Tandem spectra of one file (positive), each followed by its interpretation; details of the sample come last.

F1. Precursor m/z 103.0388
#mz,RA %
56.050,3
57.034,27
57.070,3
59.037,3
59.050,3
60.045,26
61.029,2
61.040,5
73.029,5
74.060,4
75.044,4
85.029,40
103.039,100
Ion C4H7O3+, likely [M+H]+ of C4H6O3; structure open. It comes off at 7 s.
Peak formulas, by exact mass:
- 103.039 C4H7O3+ (precursor)
- 85.029 C4H5O2+
- 75.044 C3H7O2+
- 73.029 C3H5O2+
- 61.029 C2H5O2+
- 59.050 C3H7O+
- 57.034 C3H5O+

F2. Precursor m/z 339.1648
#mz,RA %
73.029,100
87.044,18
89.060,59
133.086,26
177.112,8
Ion C14H27O9+, likely [M+H]+ of C14H26O9; structure open. It comes off at 8 s.
Peak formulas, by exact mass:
- 177.112 C8H17O4+
- 89.060 C4H9O2+
- 87.044 C4H7O2+
- 73.029 C3H5O2+
Chance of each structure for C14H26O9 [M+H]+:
- 0.43 O=C(O)CCOCCOCCOCCOCCOCCC(=O)O
- 0.05 O=COCCOCCOCCOCCOCCOCCOC=O (in silico)
- 0.52 not listed

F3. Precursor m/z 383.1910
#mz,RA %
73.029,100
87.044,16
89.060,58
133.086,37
Ion formula probably C16H31O10+. It comes off at 8 s.
Peak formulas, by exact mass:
- 89.060 C4H9O2+
- 87.044 C4H7O2+
- 73.029 C3H5O2+
Chance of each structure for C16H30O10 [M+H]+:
- 0.11 O=C(O)CCOCCOCCOCCOCCOCCOCCC(=O)O
- 0.05 O=COCCOCCOCCOCCOCCOCCOCCOC=O (in silico)
- 0.84 not listed

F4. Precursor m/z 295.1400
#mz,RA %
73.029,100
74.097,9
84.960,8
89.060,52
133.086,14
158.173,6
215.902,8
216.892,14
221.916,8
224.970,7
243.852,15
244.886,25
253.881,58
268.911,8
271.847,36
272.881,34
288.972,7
Low-mass fragments fit 89.060 C4H9O2+, 74.097 C4H12N+, 73.029 C3H5O2+. It comes off at 8 s.

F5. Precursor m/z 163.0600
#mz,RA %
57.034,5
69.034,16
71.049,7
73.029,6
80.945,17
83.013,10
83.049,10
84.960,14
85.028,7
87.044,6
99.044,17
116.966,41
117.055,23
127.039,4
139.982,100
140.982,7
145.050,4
Composition C6H11O5+; not identified further. Some main peaks are unassigned, so the spectrum may be mixed. It comes off at 19 s.

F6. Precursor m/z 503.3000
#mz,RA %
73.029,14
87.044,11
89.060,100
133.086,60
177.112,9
Formula candidates: C29H43O7+, score 0.55. If right, neutral C29H42O7, [M+H]+. Assuming C29H43O7+: assigned ions: 87.044 C4H7O2+, 73.029 C3H5O2+. It comes off at 43 s.

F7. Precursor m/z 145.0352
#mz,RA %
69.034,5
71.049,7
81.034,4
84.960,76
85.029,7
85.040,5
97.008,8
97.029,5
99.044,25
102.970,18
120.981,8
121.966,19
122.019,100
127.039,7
Low-mass fragments fit 99.044 C5H7O2+, 97.029 C5H5O2+, 85.029 C4H5O2+. It comes off at 62 s.

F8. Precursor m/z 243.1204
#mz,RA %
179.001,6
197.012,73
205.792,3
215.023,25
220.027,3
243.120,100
Ion formula probably C10H20NaO5+. This ion alone may not settle the call. It comes off at 75 s.

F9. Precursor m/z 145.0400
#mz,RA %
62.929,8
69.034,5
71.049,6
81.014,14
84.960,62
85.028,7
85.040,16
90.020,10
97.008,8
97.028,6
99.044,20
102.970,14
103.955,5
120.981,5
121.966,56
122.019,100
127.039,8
Low-mass fragments fit 71.049 C4H7O+, 69.034 C4H5O+. It comes off at 80 s.

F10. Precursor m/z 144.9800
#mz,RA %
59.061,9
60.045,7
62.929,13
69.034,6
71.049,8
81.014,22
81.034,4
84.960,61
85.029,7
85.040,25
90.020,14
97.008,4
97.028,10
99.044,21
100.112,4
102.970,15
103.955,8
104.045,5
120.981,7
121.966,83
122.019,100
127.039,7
Mass differences fit C2H2O to 102.970, C2H4O2 to 84.960. It comes off at 88 s.

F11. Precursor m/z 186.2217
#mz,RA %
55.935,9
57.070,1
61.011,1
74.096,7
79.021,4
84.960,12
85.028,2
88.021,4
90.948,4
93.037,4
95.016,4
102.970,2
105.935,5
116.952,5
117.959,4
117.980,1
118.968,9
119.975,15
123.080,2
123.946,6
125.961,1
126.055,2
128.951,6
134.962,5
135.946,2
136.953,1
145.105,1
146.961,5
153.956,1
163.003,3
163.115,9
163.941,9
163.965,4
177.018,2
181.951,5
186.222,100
Ion formula probably C12H28N+. This scan alone may not settle the call. It comes off at 89 s.

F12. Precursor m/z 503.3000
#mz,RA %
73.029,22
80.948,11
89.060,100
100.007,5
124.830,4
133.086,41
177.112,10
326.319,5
Low-mass fragments fit 89.060 C4H9O2+, 73.029 C3H5O2+. Formula candidates: C29H43O7+, score 0.38. It comes off at 92 s.

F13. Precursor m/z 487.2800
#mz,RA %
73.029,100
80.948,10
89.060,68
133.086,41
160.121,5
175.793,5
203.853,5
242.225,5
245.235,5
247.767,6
Low-mass fragments fit 89.060 C4H9O2+, 73.029 C3H5O2+. Formula candidates: C27H39N2O6+, score 0.10. It comes off at 93 s.

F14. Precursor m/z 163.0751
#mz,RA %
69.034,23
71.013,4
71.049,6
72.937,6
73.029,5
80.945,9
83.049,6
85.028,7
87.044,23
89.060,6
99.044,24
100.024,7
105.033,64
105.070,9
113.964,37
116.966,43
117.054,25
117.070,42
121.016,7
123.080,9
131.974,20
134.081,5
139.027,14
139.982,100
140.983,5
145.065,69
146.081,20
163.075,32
Composition C10H11O2+; not identified further. Possibly formed in the source. It comes off at 97 s.

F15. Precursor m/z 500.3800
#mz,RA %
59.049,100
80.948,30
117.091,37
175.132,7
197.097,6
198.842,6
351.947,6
Tentatively PPG (8), CC(O)COC(C)COC(C)COC(C)COC(C)COC(C)COC(C)COC(C)CO (C24H50O9, [M+NH4]+). Likely class: Organooxygen compounds. It comes off at 102 s.
Peak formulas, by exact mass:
- 197.097 C14H13O+
- 175.132 C9H19O3+
- 117.091 C6H13O2+
- 59.049 C3H7O+
Chance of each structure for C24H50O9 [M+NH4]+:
- 0.69 PPG (8), CC(O)COC(C)COC(C)COC(C)COC(C)COC(C)COC(C)COC(C)CO
- 0.06 CC(O)COC(C)COC(C)COC(C)COCC(C)OCC(C)OCC(C)OCC(C)O
- 0.25 not listed

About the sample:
Acquired on: Q Exactive
This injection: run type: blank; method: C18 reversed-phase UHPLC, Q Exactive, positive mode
Study: EMP 500 Metabolomics
